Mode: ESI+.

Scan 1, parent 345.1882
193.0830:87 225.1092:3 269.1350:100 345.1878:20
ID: No formula scored well. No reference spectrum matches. tR 2.0 min.

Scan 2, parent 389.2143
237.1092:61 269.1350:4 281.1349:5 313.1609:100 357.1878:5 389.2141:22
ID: No formula scored well. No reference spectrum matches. tR 2.1 min.

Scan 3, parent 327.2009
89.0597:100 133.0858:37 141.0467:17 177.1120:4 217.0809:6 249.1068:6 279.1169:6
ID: Fragments with one fitting formula: 89.0597 C4H9O2+. Often a marker: 89.0597 (polyethylene glycol unit); isomers are possible. Ranked ion formulas (unconfirmed): C14H31O8+ (score 0.23, explains 42%). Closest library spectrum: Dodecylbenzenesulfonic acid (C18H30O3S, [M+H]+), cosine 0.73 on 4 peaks; too weak to name it. tR 2.2 min.

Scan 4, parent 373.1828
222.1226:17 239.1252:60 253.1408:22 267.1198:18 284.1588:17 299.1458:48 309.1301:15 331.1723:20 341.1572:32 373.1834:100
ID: Neutral losses: CH4O to 341.1572, C2H2O to 331.1723. Ranked ion formulas (unconfirmed): C16H30NaO8+ (score 0.15, explains 100%). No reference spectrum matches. tR 2.3 min.

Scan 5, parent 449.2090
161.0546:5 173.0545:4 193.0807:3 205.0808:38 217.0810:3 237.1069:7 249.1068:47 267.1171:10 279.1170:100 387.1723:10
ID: Ranked ion formulas (unconfirmed): C23H33N2O5S+ (score 0.19, explains 100%). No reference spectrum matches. tR 2.4 min.

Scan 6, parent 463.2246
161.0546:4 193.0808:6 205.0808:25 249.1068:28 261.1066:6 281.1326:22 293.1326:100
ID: Ranked ion formulas (unconfirmed): C24H35N2O5S+ (score 0.21, explains 100%). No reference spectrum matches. tR 2.9 min.

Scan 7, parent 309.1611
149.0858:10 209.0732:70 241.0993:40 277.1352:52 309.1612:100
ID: Neutral losses: CH4O to 277.1352, C5H8 to 241.0993. Ranked ion formulas (unconfirmed): C17H26O3P+ (score 0.30, explains 89%); C16H25N2O2S+ (score 0.25, explains 96%). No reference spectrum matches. tR 3.0 min.

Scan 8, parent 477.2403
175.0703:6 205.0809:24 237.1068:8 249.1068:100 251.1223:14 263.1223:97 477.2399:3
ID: Ranked ion formulas (unconfirmed): C25H37N2O5S+ (score 0.09, explains 73%). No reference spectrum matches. tR 3.2 min.

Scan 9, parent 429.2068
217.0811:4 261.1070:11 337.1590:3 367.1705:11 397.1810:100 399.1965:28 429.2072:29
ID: Neutral losses: CH2O to 399.1965, CH4O to 397.1810. No formula scored well. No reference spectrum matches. tR 3.4 min.

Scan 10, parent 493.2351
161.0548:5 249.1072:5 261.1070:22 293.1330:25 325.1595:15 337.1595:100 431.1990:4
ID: Ranked ion formulas (unconfirmed): C25H37N2O6S+ (score 0.10, explains 100%). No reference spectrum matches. tR 3.4 min.

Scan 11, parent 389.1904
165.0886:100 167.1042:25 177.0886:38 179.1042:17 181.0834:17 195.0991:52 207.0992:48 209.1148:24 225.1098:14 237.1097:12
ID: Possibly a dimer of the ion at 195.0991. Ranked ion formulas (unconfirmed): C20H30NaO6+ (score 0.08, explains 100%). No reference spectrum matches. tR 3.9 min.

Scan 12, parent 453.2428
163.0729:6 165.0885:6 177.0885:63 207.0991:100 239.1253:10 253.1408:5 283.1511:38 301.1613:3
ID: Ranked ion formulas (unconfirmed): C22H38NaO8+ (score 0.18, explains 100%). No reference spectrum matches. tR 4.0 min.

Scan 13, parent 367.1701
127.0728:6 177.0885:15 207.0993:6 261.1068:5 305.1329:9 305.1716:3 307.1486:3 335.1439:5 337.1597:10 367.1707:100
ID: Ion formula probably C13H24N6NaO5+. Another ion of the same compound would help confirm this. (p = 0.60). tR 4.0 min.
Peak assignments: m/z 261.1068 C9H14N6NaO2+; m/z 305.1329 C11H18N6NaO3+; m/z 307.1486 C11H20N6NaO3+; m/z 335.1439 C12H20N6NaO4+; m/z 337.1597 C12H22N6NaO4+; m/z 367.1707 C13H24N6NaO5+ precursor

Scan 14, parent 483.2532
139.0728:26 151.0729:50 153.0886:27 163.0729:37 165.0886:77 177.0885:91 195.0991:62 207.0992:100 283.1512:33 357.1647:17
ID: No formula scored well. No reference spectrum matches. tR 4.1 min.

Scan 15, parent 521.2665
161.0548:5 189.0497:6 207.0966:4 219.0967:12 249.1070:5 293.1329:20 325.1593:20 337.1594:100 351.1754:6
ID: Ranked ion formulas (unconfirmed): C27H41N2O6S+ (score 0.12, explains 100%). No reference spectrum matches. tR 4.2 min.

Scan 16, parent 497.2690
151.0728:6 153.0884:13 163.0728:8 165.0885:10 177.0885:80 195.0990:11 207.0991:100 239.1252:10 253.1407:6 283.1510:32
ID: Ranked ion formulas (unconfirmed): C24H42NaO9+ (score 0.18, explains 100%). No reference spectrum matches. tR 4.5 min.

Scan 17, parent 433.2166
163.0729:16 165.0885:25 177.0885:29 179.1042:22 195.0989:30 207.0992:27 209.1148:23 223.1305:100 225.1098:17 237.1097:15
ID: Ranked ion formulas (unconfirmed): C22H34NaO7+ (score 0.08, explains 98%). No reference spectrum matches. tR 4.5 min.

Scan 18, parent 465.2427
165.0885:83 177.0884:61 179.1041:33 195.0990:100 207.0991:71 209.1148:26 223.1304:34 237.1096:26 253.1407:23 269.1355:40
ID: No formula scored well. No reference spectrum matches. tR 4.6 min.

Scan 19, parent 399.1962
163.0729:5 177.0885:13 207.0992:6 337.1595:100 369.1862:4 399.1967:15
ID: Likely COCN(CO)c1nc(N(COC)COC)nc(N(COC)COC)n1 (C14H28N6O6, [M+Na]+). Class: Organonitrogen compounds. (p = 0.78). tR 4.6 min.
Chance of each structure for C14H28N6O6 [M+Na]+: COCN(CO)c1nc(N(COC)COC)nc(N(COC)COC)n1: 78%; COCN(COC)c1nc(N(COC)COC)nc(N(COC)OC)n1: 6%; other: 16%

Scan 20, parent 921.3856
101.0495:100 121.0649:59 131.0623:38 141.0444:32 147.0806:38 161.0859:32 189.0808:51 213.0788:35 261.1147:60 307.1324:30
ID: Fragments with one fitting formula: 141.0444 C9H5N2+. No formula scored well. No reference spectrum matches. tR 4.9 min.

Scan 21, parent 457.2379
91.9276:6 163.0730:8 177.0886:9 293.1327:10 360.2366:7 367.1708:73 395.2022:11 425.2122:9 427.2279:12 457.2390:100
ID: Neutral losses: CH2O to 427.2279, CH4O to 425.2122. No formula scored well. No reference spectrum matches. tR 5.0 min.

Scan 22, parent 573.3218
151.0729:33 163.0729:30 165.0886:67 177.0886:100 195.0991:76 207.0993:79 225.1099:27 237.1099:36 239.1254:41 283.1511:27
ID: Ranked ion formulas (unconfirmed): C27H50NaO11+ (score 0.09, explains 95%). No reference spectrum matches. tR 5.2 min.

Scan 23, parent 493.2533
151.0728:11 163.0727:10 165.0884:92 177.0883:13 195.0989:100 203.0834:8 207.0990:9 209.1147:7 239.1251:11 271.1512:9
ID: Ranked ion formulas (unconfirmed): C21H43NaO9P+ (score 0.33, explains 100%). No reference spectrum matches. tR 5.2 min.

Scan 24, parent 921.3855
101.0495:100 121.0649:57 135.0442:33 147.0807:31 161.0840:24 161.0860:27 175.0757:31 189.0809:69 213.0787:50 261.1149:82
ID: No formula scored well. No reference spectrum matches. tR 5.4 min.

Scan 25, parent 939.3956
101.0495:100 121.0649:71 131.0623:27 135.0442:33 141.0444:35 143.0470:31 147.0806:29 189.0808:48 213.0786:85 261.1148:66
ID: Fragments with one fitting formula: 141.0444 C9H5N2+. No formula scored well. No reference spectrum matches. tR 5.4 min.

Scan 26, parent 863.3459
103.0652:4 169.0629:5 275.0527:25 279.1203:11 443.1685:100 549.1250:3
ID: Ion formula probably C44H56NaO16+. (p = 0.65). tR 6.0 min.
Peak assignments: m/z 169.0629 C10H10NaO+; m/z 275.0527 C12H12NaO6+; m/z 279.1203 C13H20NaO5+

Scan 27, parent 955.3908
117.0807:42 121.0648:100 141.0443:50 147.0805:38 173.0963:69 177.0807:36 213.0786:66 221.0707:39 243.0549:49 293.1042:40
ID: Fragments with one fitting formula: 141.0443 C9H5N2+. No formula scored well. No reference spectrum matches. tR 6.1 min.

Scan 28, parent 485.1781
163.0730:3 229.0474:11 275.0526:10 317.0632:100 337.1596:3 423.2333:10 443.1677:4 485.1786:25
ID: Likely formula C24H30O9 ([M+Na]+, ion C24H30NaO9+). (p = 0.88). tR 6.8 min.
Peak assignments: m/z 229.0474 C11H10NaO4+; m/z 275.0526 C12H12NaO6+; m/z 443.1677 C22H28NaO8+; m/z 485.1786 C24H30NaO9+ precursor

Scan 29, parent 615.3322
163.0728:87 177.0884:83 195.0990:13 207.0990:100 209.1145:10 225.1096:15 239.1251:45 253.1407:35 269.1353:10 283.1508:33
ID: Ranked ion formulas (unconfirmed): C29H52NaO12+ (score 0.09, explains 87%). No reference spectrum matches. tR 7.0 min.

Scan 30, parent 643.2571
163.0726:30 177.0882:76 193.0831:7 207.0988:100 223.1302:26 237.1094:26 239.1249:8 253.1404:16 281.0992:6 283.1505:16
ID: No formula scored well. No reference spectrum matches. tR 7.3 min.

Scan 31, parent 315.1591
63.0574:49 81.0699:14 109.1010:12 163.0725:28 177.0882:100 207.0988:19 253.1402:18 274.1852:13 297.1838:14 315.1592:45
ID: Fragments with one fitting formula: 109.1010 C8H13+, 81.0699 C6H9+. No formula scored well. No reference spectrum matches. tR 7.3 min.

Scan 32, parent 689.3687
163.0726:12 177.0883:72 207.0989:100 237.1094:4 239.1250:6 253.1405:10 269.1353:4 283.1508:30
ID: Ranked ion formulas (unconfirmed): C39H54NaO9+ (score 0.10, explains 100%). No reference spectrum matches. tR 7.4 min.

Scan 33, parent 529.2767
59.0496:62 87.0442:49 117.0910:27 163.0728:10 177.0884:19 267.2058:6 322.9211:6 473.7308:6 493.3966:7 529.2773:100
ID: Fragments with one fitting formula: 87.0442 C4H7O2+, 59.0496 C3H7O+. No formula scored well. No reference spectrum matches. tR 7.4 min.

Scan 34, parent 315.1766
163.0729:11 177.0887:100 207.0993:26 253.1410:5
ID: No formula scored well. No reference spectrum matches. tR 7.5 min.

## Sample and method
Organism: Methanobacterium
Mass spectrometer: Q-Exactive
Sample: genotype: wild type; method: Q-Exactive, MS2 high resolution; treatment: 15N labelling
Data set: Methanobacter - Natural Product screen
Tags: Natural Products, Screening, Methane Bacteria, Metabolomics
